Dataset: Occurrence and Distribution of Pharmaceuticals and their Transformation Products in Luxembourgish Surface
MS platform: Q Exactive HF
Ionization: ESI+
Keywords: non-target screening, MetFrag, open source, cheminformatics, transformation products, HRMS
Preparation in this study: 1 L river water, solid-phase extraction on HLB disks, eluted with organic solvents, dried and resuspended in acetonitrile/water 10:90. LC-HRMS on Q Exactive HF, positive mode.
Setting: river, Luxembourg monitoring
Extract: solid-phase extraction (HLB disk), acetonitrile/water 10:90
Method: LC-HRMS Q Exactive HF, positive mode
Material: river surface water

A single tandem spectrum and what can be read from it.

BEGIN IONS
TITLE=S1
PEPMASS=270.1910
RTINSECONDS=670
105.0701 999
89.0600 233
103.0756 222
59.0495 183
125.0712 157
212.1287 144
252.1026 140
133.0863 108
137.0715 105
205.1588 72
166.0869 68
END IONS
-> [M+NH4]+ of C11H24O6; best candidate, uncertain: 2,5,8,11,14-Pentaoxahexadecan-16-ol, COCCOCCOCCOCCOCCO. This ion alone may not settle the call. Estimated probability 0.54.
Fragment ions: 59.0495 C3H7O+; 89.0600 C4H9O2+; 103.0756 C5H11O2+; 105.0701 C8H9+; 133.0863 C6H13O3+
